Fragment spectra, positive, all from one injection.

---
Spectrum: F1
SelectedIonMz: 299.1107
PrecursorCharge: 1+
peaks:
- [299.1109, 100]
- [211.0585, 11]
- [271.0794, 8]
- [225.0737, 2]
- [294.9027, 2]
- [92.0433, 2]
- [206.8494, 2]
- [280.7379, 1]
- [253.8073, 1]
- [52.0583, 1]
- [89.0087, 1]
[M+Na]+ of C12H20O7; best candidate, uncertain: Triethyl citrate, CCOC(=O)CC(O)(CC(=O)OCC)C(=O)OCC. A better scan would help confirm this. Estimated probability 0.64. RT = 1 s.
Ranked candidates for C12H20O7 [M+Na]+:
Triethyl citrate, CCOC(=O)CC(O)(CC(=O)OCC)C(=O)OCC: 0.64
something else: 0.36
Peaks:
m/z 299.1109 C12H20NaO7+ precursor
m/z 271.0794 C10H16NaO7+ loss of C2H4
m/z 225.0737 C9H14NaO5+ loss of C3H6O2
m/z 211.0585 C8H12NaO5+ loss of C4H8O2

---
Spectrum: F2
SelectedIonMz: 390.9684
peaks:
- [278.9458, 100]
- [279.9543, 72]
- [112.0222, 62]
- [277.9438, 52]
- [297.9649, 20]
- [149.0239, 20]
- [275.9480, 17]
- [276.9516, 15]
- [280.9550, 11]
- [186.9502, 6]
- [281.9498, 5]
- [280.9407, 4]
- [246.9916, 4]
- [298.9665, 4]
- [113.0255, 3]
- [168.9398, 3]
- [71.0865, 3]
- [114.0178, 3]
Likely inorganic or metal-containing ion. Estimated probability 0.80. RT = 87 s

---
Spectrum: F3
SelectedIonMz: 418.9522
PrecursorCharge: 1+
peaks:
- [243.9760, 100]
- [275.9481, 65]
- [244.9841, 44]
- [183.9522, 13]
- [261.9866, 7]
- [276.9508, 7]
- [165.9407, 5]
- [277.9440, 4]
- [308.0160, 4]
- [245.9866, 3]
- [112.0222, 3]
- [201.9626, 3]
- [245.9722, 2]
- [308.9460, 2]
Likely inorganic or metal-containing ion. Estimated probability 0.80. RT = 88 s

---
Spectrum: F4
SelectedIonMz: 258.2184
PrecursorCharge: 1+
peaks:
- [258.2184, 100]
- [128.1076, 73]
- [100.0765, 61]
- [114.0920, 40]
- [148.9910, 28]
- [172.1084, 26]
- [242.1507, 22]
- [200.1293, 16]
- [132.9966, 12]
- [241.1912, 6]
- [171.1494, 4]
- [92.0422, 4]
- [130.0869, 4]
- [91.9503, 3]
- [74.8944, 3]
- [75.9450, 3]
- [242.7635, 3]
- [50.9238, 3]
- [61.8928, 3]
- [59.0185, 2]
Ion C13H28N3O2+, likely [M+H]+ of C13H27N3O2; structure open. Estimated probability 0.78. RT = 91 s.
Ranked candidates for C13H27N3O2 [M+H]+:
CCCC(=O)NCCCCNCCCNC(C)=O (in silico): 0.12
CCCC(=O)NCCCNCCCCNC(C)=O (in silico): 0.07
something else: 0.81
Peaks:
m/z 258.2184 C13H28N3O2+ precursor
m/z 241.1912 C13H25N2O2+ loss of NH3
m/z 172.1084 C7H14N3O2+ loss of C6H14
m/z 171.1494 C9H19N2O+ loss of C4H9NO
m/z 130.0869 C6H12NO2+
m/z 128.1076 C7H14NO+
m/z 114.0920 C6H12NO+
m/z 100.0765 C5H10NO+

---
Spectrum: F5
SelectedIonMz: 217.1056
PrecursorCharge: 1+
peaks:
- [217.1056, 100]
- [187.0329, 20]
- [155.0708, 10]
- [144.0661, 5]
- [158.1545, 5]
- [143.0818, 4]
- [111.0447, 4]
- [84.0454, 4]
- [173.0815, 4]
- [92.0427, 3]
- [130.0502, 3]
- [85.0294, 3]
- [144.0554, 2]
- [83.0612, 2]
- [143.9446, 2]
Low-mass fragments fit 173.0815 C8H13O4+, 155.0708 C8H11O3+, 144.0661 C6H10NO3+, 143.0818 C6H11N2O2+, 83.0612 C4H7N2+. Formula: undetermined. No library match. RT = 91 s

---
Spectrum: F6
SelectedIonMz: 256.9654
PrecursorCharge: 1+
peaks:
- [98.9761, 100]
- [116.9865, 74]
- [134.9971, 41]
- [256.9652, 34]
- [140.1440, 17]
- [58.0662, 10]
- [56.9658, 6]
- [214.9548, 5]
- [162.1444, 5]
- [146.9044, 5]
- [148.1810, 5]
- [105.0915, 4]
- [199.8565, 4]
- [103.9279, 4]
Likely inorganic or metal-containing ion. Estimated probability 0.80. RT = 127 s

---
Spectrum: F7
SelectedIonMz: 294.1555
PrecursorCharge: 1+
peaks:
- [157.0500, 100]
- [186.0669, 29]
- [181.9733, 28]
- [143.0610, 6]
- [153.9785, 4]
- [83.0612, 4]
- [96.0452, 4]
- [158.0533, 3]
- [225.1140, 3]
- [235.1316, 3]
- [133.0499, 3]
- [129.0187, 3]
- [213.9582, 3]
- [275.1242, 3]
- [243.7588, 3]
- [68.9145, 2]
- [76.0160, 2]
Likely Triethyl citrate, CCOC(=O)CC(O)(CC(=O)OCC)C(=O)OCC (C12H20O7, [M+NH4]+). Likely class: Carboxylic acids and derivatives. Estimated probability 0.78. RT = 473 s.
Ranked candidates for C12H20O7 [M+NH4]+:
Triethyl citrate, CCOC(=O)CC(O)(CC(=O)OCC)C(=O)OCC: 0.78
something else: 0.22

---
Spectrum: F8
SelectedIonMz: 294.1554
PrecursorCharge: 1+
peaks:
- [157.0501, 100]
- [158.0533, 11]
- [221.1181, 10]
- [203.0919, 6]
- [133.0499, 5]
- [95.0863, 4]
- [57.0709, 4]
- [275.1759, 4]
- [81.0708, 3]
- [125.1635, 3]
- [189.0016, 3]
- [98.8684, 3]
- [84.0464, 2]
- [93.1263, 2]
Likely Triethyl citrate, CCOC(=O)CC(O)(CC(=O)OCC)C(=O)OCC (C12H20O7, [M+NH4]+). Likely class: Carboxylic acids and derivatives. Estimated probability 0.88. RT = 724 s.
Ranked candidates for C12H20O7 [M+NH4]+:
Triethyl citrate, CCOC(=O)CC(O)(CC(=O)OCC)C(=O)OCC: 0.88
something else: 0.12
Peaks:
m/z 203.0919 C9H15O5+ loss of C3H9NO2
m/z 95.0863 C7H11+
m/z 57.0709 C4H9+

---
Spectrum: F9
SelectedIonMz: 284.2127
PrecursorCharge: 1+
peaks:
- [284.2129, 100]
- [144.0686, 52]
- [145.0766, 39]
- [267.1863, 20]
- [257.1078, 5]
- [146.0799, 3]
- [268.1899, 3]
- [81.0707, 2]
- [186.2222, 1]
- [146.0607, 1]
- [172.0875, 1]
Mass differences fit NH3 to 267.1863. Formula candidates: C18H26N3+ 0.95. The first would be C18H25N3 as [M+H]+. If C18H26N3+: assigned ions: 267.1863 C18H23N2+, 145.0766 C9H9N2+. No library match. RT = 765 s

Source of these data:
Sample origin: Homo sapiens
MS platform: Q Exactive
Sample: treatment: untreated; material: cultured cells
Project: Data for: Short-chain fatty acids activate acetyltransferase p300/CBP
